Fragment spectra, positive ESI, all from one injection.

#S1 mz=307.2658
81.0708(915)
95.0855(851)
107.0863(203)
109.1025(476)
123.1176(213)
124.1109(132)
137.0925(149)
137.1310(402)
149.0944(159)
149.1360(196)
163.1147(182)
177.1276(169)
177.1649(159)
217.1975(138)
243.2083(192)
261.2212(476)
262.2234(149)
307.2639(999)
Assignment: Small ions: 123.1176 C9H15+, 107.0863 C8H11+, 95.0855 C7H11+. RT 422 s.

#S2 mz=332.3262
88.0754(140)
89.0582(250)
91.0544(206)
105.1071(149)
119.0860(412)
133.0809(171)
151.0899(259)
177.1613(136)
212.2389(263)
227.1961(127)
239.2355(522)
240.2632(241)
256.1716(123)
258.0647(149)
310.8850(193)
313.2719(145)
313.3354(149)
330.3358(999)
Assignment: Small ions: 119.0860 C9H11+, 91.0544 C7H7+, 88.0754 C4H10NO+. RT 422 s.

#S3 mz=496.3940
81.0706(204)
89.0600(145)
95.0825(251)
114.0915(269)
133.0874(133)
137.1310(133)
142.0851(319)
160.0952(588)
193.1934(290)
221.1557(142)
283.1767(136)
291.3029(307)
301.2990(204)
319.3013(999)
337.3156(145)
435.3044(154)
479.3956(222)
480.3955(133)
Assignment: Small ions: 114.0915 C6H12NO+, 89.0600 C4H9O2+, 81.0706 C6H9+. RT 442 s.

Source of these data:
Species: Homo sapiens
Instrument: maXis impact HD
This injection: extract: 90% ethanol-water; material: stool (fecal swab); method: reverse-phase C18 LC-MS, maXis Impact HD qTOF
Title: American Gut Phase 1 - Metabolomics
